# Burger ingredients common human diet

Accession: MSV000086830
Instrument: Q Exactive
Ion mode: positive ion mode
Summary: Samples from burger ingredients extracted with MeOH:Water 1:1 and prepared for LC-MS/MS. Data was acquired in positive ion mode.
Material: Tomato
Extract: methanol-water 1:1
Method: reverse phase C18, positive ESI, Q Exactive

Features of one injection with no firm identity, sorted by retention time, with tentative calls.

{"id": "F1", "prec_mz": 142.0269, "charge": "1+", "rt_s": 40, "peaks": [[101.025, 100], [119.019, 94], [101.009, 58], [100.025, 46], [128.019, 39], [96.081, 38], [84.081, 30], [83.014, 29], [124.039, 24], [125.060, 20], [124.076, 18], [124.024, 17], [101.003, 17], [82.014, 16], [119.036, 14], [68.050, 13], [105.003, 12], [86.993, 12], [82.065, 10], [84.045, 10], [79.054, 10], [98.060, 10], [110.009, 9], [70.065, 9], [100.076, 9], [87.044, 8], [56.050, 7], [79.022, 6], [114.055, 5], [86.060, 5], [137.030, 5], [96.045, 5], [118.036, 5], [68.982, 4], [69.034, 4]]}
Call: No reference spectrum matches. Formula: undetermined.

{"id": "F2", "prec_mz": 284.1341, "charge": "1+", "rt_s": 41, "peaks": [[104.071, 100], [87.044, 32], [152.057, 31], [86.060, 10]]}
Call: Tentative composition C10H22NO8+. Another ion of the same compound would help confirm this.
Peak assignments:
  m/z 104.071 C4H10NO2+
  m/z 87.044 C4H7O2+
  m/z 86.060 C4H8NO+

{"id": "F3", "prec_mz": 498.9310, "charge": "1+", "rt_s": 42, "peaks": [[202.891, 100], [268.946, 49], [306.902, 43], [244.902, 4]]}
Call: Likely inorganic or metal-containing ion.

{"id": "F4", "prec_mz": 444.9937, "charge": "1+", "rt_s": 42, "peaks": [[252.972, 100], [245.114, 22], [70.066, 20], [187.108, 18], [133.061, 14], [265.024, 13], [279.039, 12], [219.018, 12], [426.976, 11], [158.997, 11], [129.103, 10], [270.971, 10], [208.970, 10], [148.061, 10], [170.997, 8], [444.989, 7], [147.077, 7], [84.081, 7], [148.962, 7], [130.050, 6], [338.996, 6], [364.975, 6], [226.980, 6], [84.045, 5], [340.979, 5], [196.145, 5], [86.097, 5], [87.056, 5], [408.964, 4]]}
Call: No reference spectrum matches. Formula: undetermined. By mass alone: 148.061 C5H10NO4+, 147.077 C5H11N2O3+, 130.050 C5H8NO3+, 129.103 C6H13N2O+, 84.081 C5H10N+, 84.045 C4H6NO+, 70.066 C4H8N+. Commonly read as 70.066 (proline immonium), though other structures fit.

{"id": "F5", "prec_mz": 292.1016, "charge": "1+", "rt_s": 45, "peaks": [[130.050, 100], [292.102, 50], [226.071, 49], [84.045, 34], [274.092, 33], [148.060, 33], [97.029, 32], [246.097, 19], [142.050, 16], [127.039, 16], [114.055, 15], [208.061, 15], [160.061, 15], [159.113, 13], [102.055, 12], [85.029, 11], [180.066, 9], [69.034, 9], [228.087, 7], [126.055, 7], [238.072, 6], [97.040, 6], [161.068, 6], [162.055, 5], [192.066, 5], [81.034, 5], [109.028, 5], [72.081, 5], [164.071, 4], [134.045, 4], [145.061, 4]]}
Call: Tentative composition C11H18NO8+.
Peak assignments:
  m/z 292.102 C11H18NO8+ precursor
  m/z 274.092 C11H16NO7+ (loss of H2O)
  m/z 246.097 C10H16NO6+ (loss of CH2O2)
  m/z 238.072 C11H12NO5+ (loss of 3 H2O)
  m/z 228.087 C10H14NO5+ (loss of CH2O2 + H2O)
  m/z 226.071 C10H12NO5+ (loss of CH6O3)
  m/z 208.061 C10H10NO4+ (loss of CH8O4)
  m/z 192.066 C10H10NO3+
  m/z 180.066 C9H10NO3+
  m/z 164.071 C9H10NO2+
  m/z 162.055 C9H8NO2+
  m/z 160.061 C6H10NO4+
  m/z 148.060 C5H10NO4+
  m/z 142.050 C6H8NO3+
  m/z 134.045 C4H8NO4+
  m/z 130.050 C5H8NO3+
  m/z 127.039 C6H7O3+
  m/z 126.055 C6H8NO2+
  m/z 114.055 C5H8NO2+
  m/z 109.028 C6H5O2+
  m/z 102.055 C4H8NO2+
  m/z 97.029 C5H5O2+
  m/z 85.029 C4H5O2+
  m/z 84.045 C4H6NO+
  m/z 81.034 C5H5O+
  m/z 72.081 C4H10N+
  m/z 69.034 C4H5O+

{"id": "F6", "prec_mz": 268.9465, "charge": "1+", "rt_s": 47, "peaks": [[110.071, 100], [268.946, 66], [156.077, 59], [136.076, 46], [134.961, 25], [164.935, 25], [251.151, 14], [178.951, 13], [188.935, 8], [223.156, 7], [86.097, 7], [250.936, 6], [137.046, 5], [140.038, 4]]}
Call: Likely inorganic or metal-containing ion. This scan alone may not settle the call.

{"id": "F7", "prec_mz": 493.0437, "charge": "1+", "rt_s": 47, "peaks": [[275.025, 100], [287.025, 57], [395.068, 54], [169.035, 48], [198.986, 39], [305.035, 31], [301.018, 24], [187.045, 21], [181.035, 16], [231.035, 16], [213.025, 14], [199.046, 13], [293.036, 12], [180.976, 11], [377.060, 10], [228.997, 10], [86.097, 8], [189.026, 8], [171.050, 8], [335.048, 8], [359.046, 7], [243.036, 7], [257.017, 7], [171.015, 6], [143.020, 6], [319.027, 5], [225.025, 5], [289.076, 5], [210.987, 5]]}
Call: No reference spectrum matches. Formula: undetermined. Precursor loses H3PO4 to 395.068. By mass alone: 86.097 C5H12N+.

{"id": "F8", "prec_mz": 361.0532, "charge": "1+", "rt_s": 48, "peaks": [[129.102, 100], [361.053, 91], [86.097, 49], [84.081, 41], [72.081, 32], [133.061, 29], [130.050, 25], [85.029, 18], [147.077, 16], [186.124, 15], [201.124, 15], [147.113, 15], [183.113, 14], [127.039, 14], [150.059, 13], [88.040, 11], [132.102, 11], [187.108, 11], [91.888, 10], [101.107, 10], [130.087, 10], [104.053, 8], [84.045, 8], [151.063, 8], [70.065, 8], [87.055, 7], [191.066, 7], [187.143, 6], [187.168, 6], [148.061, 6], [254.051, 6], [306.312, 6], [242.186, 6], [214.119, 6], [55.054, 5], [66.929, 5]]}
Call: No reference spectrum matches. Ranked ion formulas (unconfirmed): C13H17N2O6S2+, score 0.35. By mass alone: 148.061 C5H10NO4+, 147.113 C6H15N2O2+, 147.077 C5H11N2O3+, 132.102 C6H14NO2+, 130.087 C6H12NO2+, 130.050 C5H8NO3+, 129.102 C6H13N2O+, 127.039 C6H7O3+, 101.107 C5H13N2+, 88.040 C3H6NO2+, 87.055 C3H7N2O+, 86.097 C5H12N+, 85.029 C4H5O2+, 84.081 C5H10N+, 84.045 C4H6NO+, 72.081 C4H10N+, 70.065 C4H8N+, 55.054 C4H7+. Commonly read as 86.097 (leucine or isoleucine immonium), 84.081 (lysine or pipecolate immonium), though other structures fit.
